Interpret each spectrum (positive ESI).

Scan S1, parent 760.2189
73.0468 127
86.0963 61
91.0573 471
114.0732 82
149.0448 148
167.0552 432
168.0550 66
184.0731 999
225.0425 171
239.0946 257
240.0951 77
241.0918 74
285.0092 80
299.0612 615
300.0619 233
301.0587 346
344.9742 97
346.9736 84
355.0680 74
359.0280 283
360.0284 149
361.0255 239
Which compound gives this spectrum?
Reads as siloxane background ion. Confidence 0.95. Retention 781 s.

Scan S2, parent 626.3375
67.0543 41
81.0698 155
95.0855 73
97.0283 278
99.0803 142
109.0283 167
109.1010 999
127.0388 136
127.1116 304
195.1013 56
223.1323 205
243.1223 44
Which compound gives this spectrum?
Tentatively CC(=O)OCC1OC(CO)(OC2OC(CO)C(O)C(OC(=O)CCCC(C)C)C2OC(=O)CCCC(C)C)C(O)C1O or a related isomer (C28H48O14, [M+NH4]+). Class: Saccharolipids. Confidence 0.50. Retention 559 s.
Peaks: 67.0543: C5H7+ | 81.0698: C6H9+ | 95.0855: C7H11+ | 97.0283: C5H5O2+ | 99.0803: C6H11O+ | 109.0283: C6H5O2+ | 109.1010: C8H13+ | 127.0388: C6H7O3+ | 127.1116: C8H15O+ | 195.1013: C11H15O3+ | 223.1323: C13H19O3+ | 243.1223: C12H19O5+

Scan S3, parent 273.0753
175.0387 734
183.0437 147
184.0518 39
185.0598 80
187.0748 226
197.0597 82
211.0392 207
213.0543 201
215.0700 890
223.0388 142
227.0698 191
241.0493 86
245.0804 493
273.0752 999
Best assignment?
Tentatively COc1cc(C=Cc2ccc3c(c2)OCO3)oc(=O)c1 (C15H12O5, [M+H]+). Confidence 0.54. Retention 533 s.
Candidates for C15H12O5 [M+H]+, with the chance of each: COc1cc(C=Cc2ccc3c(c2)OCO3)oc(=O)c1: 0.54 | not listed: 0.46
Peaks: 175.0387: C10H7O3+ (C5H6O2 lost) | 183.0437: C12H7O2+ (C3H6O3 lost) | 185.0598: C12H9O2+ (C3H4O3 lost) | 187.0748: C12H11O2+ (C3H2O3 lost) | 197.0597: C13H9O2+ (C2H4O3 lost) | 211.0392: C13H7O3+ (C2H6O2 lost) | 213.0543: C13H9O3+ (C2H4O2 lost) | 215.0700: C13H11O3+ (C2H2O2 lost) | 227.0698: C14H11O3+ (CH2O2 lost) | 241.0493: C14H9O4+ (CH4O lost) | 245.0804: C14H13O4+ (CO lost) | 273.0752: C15H13O5+ precursor

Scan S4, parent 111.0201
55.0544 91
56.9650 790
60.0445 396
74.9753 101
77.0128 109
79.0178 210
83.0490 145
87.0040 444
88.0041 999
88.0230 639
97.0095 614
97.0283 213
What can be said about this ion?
No confident formula. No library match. Retention 896 s.

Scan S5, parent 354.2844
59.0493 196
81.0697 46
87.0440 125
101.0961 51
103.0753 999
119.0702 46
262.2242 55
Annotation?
Tentatively CCCCOCCOCCOCOCCOCCOCCCC (C17H36O6, [M+NH4]+). Confidence 0.54. Retention 628 s.
Candidates for C17H36O6 [M+NH4]+, with the chance of each: CCCCOCCOCCOCOCCOCCOCCCC: 0.54 | CC(C)COCCOCCOCOCCOCCOCC(C)C: 0.06 | not listed: 0.40
Peaks: 59.0493: C3H7O+ | 81.0697: C6H9+ | 87.0440: C4H7O2+ | 101.0961: C6H13O+ | 103.0753: C5H11O2+ | 119.0702: C5H11O3+

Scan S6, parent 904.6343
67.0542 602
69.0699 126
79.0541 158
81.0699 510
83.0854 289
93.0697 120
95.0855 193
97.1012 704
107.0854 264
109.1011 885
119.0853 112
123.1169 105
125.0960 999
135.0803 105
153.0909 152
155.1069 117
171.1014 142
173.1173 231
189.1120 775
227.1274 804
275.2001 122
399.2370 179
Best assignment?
Small ions: 173.1173 C9H17O3+, 171.1014 C9H15O3+, 155.1069 C9H15O2+, 153.0909 C9H13O2+, 135.0803 C9H11O+, 125.0960 C8H13O+, 123.1169 C9H15+, 119.0853 C9H11+, 109.1011 C8H13+, 107.0854 C8H11+, 97.1012 C7H13+, 95.0855 C7H11+, 93.0697 C7H9+, 83.0854 C6H11+, 81.0699 C6H9+, 79.0541 C6H7+, 69.0699 C5H9+, 67.0542 C5H7+. No confident formula. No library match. Retention 771 s.

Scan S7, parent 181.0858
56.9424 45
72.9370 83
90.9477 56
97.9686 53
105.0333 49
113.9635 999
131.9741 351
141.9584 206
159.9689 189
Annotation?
Tentative composition C10H13O3+. Much of the strong signal is not assigned to this ion. Retention 892 s.

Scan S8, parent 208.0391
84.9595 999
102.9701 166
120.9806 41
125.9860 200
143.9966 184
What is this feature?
Likely calcium adduct ion: CaC7H10N3O2+. Confidence 0.80. Retention 807 s.

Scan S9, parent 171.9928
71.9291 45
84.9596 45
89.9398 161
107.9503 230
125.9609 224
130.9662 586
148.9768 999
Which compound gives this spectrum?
Reads as inorganic or metal-containing ion. Confidence 0.80. Retention 887 s.

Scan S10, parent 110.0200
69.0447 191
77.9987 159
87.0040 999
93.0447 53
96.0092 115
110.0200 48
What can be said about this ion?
No confident formula. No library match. Retention 739 s.

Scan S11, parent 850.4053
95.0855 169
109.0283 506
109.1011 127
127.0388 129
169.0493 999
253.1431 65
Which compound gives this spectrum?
Small ions: 169.0493 C8H9O4+, 127.0388 C6H7O3+, 109.1011 C8H13+, 109.0283 C6H5O2+, 95.0855 C7H11+. No confident formula. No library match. Retention 675 s.

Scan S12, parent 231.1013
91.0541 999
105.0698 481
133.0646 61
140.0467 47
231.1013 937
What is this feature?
Tentative composition C14H15O3+. The call may need more than this one scan. Confidence 0.77. Retention 539 s.
Peaks: 91.0541: C7H7+ | 105.0698: C8H9+ | 133.0646: C9H9O+ (C5H6O2 lost) | 231.1013: C14H15O3+ precursor

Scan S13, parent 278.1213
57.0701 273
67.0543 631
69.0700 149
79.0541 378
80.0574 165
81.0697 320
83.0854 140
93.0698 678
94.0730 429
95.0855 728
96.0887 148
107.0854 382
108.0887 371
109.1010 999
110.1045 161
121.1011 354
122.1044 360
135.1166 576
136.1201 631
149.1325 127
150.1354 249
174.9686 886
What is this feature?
Small ions: 149.1325 C11H17+, 135.1166 C10H15+, 121.1011 C9H13+, 109.1010 C8H13+, 107.0854 C8H11+, 95.0855 C7H11+, 93.0698 C7H9+, 83.0854 C6H11+, 81.0697 C6H9+, 79.0541 C6H7+, 69.0700 C5H9+, 67.0543 C5H7+, 57.0701 C4H9+. No confident formula. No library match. Retention 632 s.

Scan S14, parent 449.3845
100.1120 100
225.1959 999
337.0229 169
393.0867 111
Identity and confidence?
Likely Dicyclohexylurea, O=C(NC1CCCCC1)NC1CCCCC1 (C13H24N2O, [2M+H]+). This ion alone may not settle the call. Confidence 0.73. Retention 534 s.
Peaks: 100.1120: C6H14N+ (piece *NC1CCCCC1) | 225.1959: C13H25N2O+

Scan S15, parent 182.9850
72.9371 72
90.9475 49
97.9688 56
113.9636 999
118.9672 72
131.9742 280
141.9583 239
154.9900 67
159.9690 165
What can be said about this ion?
Reads as inorganic or metal-containing ion. Confidence 0.80. Retention 523 s.

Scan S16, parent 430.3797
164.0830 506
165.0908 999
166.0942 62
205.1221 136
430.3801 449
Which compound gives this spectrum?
Small ions: 165.0908 C10H13O2+. No confident formula. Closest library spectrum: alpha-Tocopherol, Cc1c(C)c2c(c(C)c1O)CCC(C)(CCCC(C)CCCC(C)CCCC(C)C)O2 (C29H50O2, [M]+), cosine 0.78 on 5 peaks; too weak to name it. Retention 653 s.

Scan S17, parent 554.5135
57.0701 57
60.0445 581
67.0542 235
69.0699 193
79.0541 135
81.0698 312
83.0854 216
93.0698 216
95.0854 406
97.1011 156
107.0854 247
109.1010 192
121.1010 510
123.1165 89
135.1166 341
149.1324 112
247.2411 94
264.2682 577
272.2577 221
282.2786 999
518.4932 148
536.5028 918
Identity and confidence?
Ion C34H68NO4+, likely [M+H]+ of C34H67NO4; structure open. Confidence 0.98. Retention 711 s.
Peaks: 57.0701: C4H9+ | 60.0445: C2H6NO+ | 67.0542: C5H7+ | 69.0699: C5H9+ | 79.0541: C6H7+ | 81.0698: C6H9+ | 83.0854: C6H11+ | 93.0698: C7H9+ | 95.0854: C7H11+ | 97.1011: C7H13+ | 107.0854: C8H11+ | 109.1010: C8H13+ | 121.1010: C9H13+ | 123.1165: C9H15+ | 135.1166: C10H15+ | 149.1324: C11H17+ | 247.2411: C18H31+ | 264.2682: C18H34N+ | 272.2577: C16H34NO2+ | 282.2786: C18H36NO+ | 518.4932: C34H64NO2+ (2 H2O lost) | 536.5028: C34H66NO3+ (H2O lost)

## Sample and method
Organism: Nicotiana benthamiana
Acquired on: Q Exactive
Genotype: transient expression of PmSPS1, KOMT1 and CYP719A26
Data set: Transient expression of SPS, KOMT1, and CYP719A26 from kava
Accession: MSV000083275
